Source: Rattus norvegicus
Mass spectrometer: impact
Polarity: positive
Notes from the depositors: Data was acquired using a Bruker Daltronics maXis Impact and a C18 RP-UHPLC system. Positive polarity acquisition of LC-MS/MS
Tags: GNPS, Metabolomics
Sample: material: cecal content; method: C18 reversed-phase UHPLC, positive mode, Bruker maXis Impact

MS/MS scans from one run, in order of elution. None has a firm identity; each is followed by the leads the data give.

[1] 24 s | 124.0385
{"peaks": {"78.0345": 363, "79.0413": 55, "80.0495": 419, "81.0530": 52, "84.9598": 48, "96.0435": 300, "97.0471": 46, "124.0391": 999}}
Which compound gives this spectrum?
[M+H]+ of C6H5NO2, probably nicotinic acid, O=C(O)c1cccnc1. Class: Pyridines and derivatives.
Assigned peaks: 124.0391 precursor | 96.0435 C5H6NO+ (CO lost) | 80.0495 C5H6N+ (CO2 lost) | 78.0345 C5H4N+ (CH2O2 lost)
Chance of each structure for C6H5NO2 [M+H]+: nicotinic acid, O=C(O)c1cccnc1 88% | something else 12%

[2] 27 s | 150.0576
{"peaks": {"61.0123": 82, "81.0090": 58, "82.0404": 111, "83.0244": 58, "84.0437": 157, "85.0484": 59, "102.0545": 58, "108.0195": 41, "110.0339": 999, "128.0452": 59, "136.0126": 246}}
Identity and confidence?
Tentative composition C5H12NO2S+. Some main peaks are unassigned, so the spectrum may be mixed.

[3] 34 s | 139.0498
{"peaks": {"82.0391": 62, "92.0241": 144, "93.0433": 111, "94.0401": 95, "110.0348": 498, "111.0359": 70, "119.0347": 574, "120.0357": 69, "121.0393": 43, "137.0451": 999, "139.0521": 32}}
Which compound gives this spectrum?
Likely formula C6H6N2O2 ([M+H]+, ion C6H7N2O2+). Some main peaks are unassigned, so the spectrum may be mixed.

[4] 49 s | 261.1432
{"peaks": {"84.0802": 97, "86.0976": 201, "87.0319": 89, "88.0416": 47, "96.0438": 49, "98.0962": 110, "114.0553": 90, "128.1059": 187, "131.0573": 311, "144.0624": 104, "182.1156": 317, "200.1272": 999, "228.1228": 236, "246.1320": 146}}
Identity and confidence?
Tentative composition C11H21N2O5+.
Assigned peaks: 200.1272 C10H18NO3+ (CH3NO2 lost) | 182.1156 C10H16NO2+ (CH5NO3 lost) | 128.1059 C7H14NO+ | 114.0553 C5H8NO2+ | 98.0962 C6H12N+ | 96.0438 C5H6NO+ | 84.0802 C5H10N+

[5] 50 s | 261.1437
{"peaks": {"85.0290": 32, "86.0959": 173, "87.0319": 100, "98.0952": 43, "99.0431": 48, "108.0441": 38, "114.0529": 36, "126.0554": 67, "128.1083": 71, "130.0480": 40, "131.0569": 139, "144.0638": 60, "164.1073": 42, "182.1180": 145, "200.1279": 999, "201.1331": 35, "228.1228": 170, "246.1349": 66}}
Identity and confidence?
Tentative composition C11H21N2O5+.
Assigned peaks: 200.1279 C10H18NO3+ (CH3NO2 lost) | 182.1180 C10H16NO2+ (CH5NO3 lost) | 164.1073 C10H14NO+ (CH7NO4 lost) | 144.0638 C6H10NO3+ | 130.0480 C5H8NO3+ | 126.0554 C6H8NO2+ | 99.0431 C5H7O2+ | 98.0952 C6H12N+ | 86.0959 C5H12N+

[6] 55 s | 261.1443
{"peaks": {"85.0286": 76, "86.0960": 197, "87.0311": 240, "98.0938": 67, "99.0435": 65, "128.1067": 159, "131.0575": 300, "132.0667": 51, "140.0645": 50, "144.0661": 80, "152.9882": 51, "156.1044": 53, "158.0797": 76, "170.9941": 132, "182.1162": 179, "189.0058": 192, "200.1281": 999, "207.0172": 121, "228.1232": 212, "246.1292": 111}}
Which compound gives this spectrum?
Tentative composition C11H21N2O5+.
Assigned peaks: 200.1281 C10H18NO3+ (CH3NO2 lost) | 182.1162 C10H16NO2+ (CH5NO3 lost) | 158.0797 C7H12NO3+ | 144.0661 C6H10NO3+ | 128.1067 C7H14NO+ | 99.0435 C5H7O2+ | 86.0960 C5H12N+ | 85.0286 C4H5O2+

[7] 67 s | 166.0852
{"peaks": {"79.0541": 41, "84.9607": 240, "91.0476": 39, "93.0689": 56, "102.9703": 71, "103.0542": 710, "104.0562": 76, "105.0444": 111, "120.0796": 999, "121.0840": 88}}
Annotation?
[M+H]+ of C9H11NO2; probably Phenylalanine, NC(Cc1ccccc1)C(=O)O or a near isomer. Class: Carboxylic acids and derivatives.
Assigned peaks: 120.0796 C8H10N+ (CH2O2 lost) | 103.0542 C8H7+ (CH5NO2 lost) | 93.0689 C7H9+ (C2H3NO2 lost) | 79.0541 C6H7+ (C3H5NO2 lost)
Chance of each structure for C9H11NO2 [M+H]+: Phenylalanine, NC(Cc1ccccc1)C(=O)O 45% | something else 55%

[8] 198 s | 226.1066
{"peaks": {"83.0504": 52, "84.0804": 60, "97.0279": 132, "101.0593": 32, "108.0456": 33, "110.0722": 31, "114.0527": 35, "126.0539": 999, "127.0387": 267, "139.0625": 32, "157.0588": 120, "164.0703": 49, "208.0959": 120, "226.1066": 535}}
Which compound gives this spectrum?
Tentative composition C11H16NO4+.
Assigned peaks: 226.1066 precursor | 208.0959 C11H14NO3+ (H2O lost) | 164.0703 C9H10NO2+ (C2H6O2 lost) | 127.0387 C6H7O3+ (C5H9NO lost) | 126.0539 C6H8NO2+ | 97.0279 C5H5O2+ | 84.0804 C5H10N+

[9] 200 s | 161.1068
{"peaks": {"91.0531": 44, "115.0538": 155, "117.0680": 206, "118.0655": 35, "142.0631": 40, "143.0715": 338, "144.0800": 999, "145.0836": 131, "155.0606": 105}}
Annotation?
[M+H]+ of C10H12N2, probably Tryptamine, NCCc1c[nH]c2ccccc12. Class: Indoles and derivatives.
Assigned peaks: 144.0800 C10H10N+ (NH3 lost) | 117.0680 C9H9+ (CH4N2 lost) | 115.0538 C9H7+ (CH6N2 lost) | 91.0531 C7H7+ (C3H6N2 lost)
Chance of each structure for C10H12N2 [M+H]+: Tryptamine, NCCc1c[nH]c2ccccc12 83% | something else 17%

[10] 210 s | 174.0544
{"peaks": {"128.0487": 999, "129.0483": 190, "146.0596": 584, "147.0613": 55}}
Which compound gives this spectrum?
[M+H]+ of C10H7NO2; best candidate, uncertain: 2-quinolinecarboxylic acid, O=C(O)c1ccc2ccccc2n1.
Assigned peaks: 146.0596 C9H8NO+ (CO lost) | 128.0487 C9H6N+ (CH2O2 lost)
Chance of each structure for C10H7NO2 [M+H]+: 2-quinolinecarboxylic acid, O=C(O)c1ccc2ccccc2n1 64% | something else 36%

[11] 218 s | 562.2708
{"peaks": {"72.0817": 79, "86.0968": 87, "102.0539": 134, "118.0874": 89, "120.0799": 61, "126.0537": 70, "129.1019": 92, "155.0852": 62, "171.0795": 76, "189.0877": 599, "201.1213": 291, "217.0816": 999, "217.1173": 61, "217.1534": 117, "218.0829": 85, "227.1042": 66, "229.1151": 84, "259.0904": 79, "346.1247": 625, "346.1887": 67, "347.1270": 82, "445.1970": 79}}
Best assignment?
Fragments with one fitting formula: 155.0852 C12H11+, 102.0539 C4H8NO2+, 86.0968 C5H12N+, 72.0817 C4H10N+.

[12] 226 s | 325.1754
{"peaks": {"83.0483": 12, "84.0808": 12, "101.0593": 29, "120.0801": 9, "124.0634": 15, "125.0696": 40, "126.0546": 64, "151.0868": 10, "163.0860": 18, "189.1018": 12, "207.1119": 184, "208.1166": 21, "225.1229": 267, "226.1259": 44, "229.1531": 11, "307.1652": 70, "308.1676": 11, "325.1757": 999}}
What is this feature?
Tentative composition C16H25N2O5+. This scan alone may not settle the call.
Assigned peaks: 325.1757 precursor | 307.1652 C16H23N2O4+ (H2O lost) | 225.1229 C11H17N2O3+ | 207.1119 C11H15N2O2+ | 189.1018 C11H13N2O+ | 163.0860 C9H11N2O+ | 126.0546 C6H8NO2+ | 125.0696 C6H9N2O+ | 101.0593 C5H9O2+ | 84.0808 C5H10N+ | 83.0483 C5H7O+

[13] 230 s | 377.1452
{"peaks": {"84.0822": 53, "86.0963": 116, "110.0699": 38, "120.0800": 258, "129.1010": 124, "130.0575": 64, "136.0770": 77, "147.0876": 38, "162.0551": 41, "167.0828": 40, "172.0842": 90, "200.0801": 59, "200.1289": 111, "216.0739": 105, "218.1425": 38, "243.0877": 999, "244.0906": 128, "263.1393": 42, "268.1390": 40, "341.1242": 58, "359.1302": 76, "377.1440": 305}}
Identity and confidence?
[M+H]+ of C17H20N4O6, probably Riboflavin, Cc1cc2nc3c(=O)[nH]c(=O)nc-3n(CC(O)C(O)C(O)CO)c2cc1C. Class: Pteridines and derivatives.
Assigned peaks: 377.1440 precursor | 341.1242 C17H17N4O4+ (2 H2O lost) | 263.1393 C14H19N2O3+ | 243.0877 C12H11N4O2+ from *n1c2nc(=O)[nH]c(=O)c-2nc2cc(C)c(C)cc21 | 200.0801 C11H10N3O+ | 162.0551 C9H8NO2+ | 129.1010 C6H13N2O+ | 120.0800 C8H10N+ | 86.0963 C5H12N+
Chance of each structure for C17H20N4O6 [M+H]+: Riboflavin, Cc1cc2nc3c(=O)[nH]c(=O)nc-3n(CC(O)C(O)C(O)CO)c2cc1C 88% | something else 12%

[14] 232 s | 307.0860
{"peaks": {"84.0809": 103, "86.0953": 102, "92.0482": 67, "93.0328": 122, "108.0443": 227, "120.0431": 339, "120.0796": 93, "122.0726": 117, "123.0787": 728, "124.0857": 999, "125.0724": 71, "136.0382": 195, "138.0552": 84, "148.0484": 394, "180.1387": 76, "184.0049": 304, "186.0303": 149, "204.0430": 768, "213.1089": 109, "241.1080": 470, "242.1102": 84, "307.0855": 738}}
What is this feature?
[M+H]+ of C13H14N4O3S, probably Cc1cc(C)nc(NS(=O)(=O)c2ccc(NC=O)cc2)n1. Class: Benzene and substituted derivatives.
Assigned peaks: 307.0855 precursor | 241.1080 C13H13N4O+ (H2O2S lost) | 204.0430 C6H10N3O3S+ | 184.0049 C7H6NO3S+ from *S(=O)(=O)c1ccc(NC=O)cc1 | 138.0552 C7H8NO2+ | 136.0382 C7H6NO2+ | 124.0857 C6H10N3+ from *Nc1nc(C)cc(C)n1 | 120.0796 C8H10N+ | 120.0431 C7H6NO+ from *c1ccc(NC=O)cc1 | 108.0443 C6H6NO+ | 93.0328 C6H5O+ | 92.0482 C6H6N+ | 84.0809 C5H10N+
Chance of each structure for C13H14N4O3S [M+H]+: Cc1cc(C)nc(NS(=O)(=O)c2ccc(NC=O)cc2)n1 72% | something else 28%

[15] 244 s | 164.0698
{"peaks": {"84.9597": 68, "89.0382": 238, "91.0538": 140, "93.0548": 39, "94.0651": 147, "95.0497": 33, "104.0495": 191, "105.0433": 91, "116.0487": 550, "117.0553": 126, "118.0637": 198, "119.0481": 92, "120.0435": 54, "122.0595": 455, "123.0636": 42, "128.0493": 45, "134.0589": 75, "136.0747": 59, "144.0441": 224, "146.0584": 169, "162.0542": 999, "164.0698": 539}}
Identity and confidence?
Likely formula C9H9NO2 ([M+H]+, ion C9H10NO2+).
Assigned peaks: 164.0698 precursor | 146.0584 C9H8NO+ (H2O lost) | 136.0747 C8H10NO+ (CO lost) | 134.0589 C8H8NO+ (CH2O lost) | 128.0493 C9H6N+ (2 H2O lost) | 122.0595 C7H8NO+ (C2H2O lost) | 120.0435 C7H6NO+ (C2H4O lost) | 119.0481 C8H7O+ (CH3NO lost) | 118.0637 C8H8N+ (CH2O2 lost) | 116.0487 C8H6N+ (CH4O2 lost) | 104.0495 C7H6N+ (C2H4O2 lost) | 94.0651 C6H8N+ (C3H2O2 lost) | 91.0538 C7H7+ (C2H3NO2 lost) | 89.0382 C7H5+ (C2H5NO2 lost)

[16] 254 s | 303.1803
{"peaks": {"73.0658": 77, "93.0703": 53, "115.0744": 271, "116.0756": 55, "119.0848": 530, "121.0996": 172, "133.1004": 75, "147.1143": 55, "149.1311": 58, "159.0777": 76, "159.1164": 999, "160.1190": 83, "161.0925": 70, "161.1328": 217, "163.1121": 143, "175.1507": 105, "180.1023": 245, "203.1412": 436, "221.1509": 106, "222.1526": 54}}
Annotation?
Tentative composition C15H27O6+.
Assigned peaks: 221.1509 C14H21O2+ (CH6O4 lost) | 203.1412 C14H19O+ | 163.1121 C11H15O+ | 161.1328 C12H17+ | 159.1164 C12H15+ | 149.1311 C11H17+ | 133.1004 C10H13+ | 121.0996 C9H13+ | 119.0848 C9H11+ | 115.0744 C6H11O2+ | 93.0703 C7H9+ | 73.0658 C4H9O+

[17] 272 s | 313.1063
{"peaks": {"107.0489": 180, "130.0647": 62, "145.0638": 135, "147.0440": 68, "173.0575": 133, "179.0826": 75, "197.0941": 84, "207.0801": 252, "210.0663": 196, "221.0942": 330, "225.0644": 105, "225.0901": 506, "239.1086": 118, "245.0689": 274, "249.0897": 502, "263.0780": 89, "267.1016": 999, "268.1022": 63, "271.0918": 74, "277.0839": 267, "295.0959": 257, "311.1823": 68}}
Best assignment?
Likely formula C18H16O5 ([M+H]+, ion C18H17O5+).
Assigned peaks: 295.0959 C18H15O4+ (H2O lost) | 277.0839 C18H13O3+ (2 H2O lost) | 267.1016 C17H15O3+ (CH2O2 lost) | 249.0897 C17H13O2+ (CH2O2 + H2O lost) | 225.0901 C15H13O2+ (C3H4O3 lost) | 221.0942 C16H13O+ (C2H4O4 lost) | 207.0801 C15H11O+ | 197.0941 C14H13O+ | 173.0575 C11H9O2+ | 147.0440 C9H7O2+ | 145.0638 C10H9O+ | 107.0489 C7H7O+

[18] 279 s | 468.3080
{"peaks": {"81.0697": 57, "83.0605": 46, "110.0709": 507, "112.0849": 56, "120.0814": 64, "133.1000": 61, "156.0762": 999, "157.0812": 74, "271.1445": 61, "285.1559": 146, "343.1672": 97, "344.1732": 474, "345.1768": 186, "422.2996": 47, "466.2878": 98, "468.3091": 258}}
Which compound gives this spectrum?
Tentative composition C24H42N3O6+. This scan alone may not settle the call.
Assigned peaks: 468.3091 precursor | 422.2996 C23H40N3O4+ (CH2O2 lost) | 156.0762 C6H10N3O2+ | 133.1000 C10H13+ | 120.0814 C8H10N+ | 110.0709 C5H8N3+ | 83.0605 C4H7N2+ | 81.0697 C6H9+
Chance of each structure for C24H41N3O6 [M+H]+: CCCCCCCCC1OOC(CCCCCCCC(=O)NC(Cc2cnc[nH]2)C(=O)O)O1 (in silico) 14% | something else 86%

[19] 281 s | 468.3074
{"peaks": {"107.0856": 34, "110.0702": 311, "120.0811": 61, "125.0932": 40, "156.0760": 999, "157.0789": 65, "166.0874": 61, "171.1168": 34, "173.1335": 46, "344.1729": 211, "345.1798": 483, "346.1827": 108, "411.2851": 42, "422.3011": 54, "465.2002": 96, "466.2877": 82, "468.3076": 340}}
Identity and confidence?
Likely formula C24H41N3O6 ([M+H]+, ion C24H42N3O6+). This scan alone may not settle the call.
Assigned peaks: 468.3076 precursor | 422.3011 C23H40N3O4+ (CH2O2 lost) | 411.2851 C22H39N2O5+ (C2H3NO lost) | 156.0760 C6H10N3O2+ | 120.0811 C8H10N+ | 110.0702 C5H8N3+
Chance of each structure for C24H41N3O6 [M+H]+: CCCCCCCCC1OOC(CCCCCCCC(=O)NC(Cc2cnc[nH]2)C(=O)O)O1 (in silico) 14% | something else 86%

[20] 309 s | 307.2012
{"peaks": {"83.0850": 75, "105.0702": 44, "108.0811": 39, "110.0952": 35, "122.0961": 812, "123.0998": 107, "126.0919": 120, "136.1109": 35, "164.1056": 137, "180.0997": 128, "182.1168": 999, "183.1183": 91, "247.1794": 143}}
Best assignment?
Tentative composition C17H27N2O3+.
Assigned peaks: 247.1794 C15H23N2O+ (C2H4O2 lost) | 182.1168 C10H16NO2+ | 180.0997 C10H14NO2+ | 164.1056 C10H14NO+ | 126.0919 C7H12NO+ | 122.0961 C8H12N+ | 105.0702 C8H9+ | 83.0850 C6H11+

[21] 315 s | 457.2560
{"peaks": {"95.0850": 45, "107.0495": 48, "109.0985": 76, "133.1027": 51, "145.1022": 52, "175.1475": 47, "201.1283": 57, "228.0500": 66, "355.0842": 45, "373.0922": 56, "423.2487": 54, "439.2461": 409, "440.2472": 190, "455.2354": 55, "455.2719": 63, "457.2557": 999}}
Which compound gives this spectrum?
Tentative composition C25H38NaO6+.

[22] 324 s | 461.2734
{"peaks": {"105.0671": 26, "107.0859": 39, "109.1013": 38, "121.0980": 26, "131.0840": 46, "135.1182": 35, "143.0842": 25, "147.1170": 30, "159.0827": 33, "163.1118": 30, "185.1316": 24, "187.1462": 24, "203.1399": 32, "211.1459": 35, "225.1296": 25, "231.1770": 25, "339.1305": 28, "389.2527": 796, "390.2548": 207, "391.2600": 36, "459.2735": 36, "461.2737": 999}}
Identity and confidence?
Likely formula C21H42O9 ([M+Na]+, ion C21H42NaO9+).
Assigned peaks: 461.2737 precursor | 389.2527 C20H37O7+ (CH5NaO2 lost) | 131.0840 C10H11+ | 109.1013 C8H13+ | 107.0859 C8H11+
Chance of each structure for C21H42O9 [M+Na]+: CCCCCCOCCOCCOCCOCCOCCOCCOCCC(=O)O 41% | CC(O)COC(C)COC(C)COC(C)COC(C)COC(C)COCCC(=O)O 8% | something else 51%
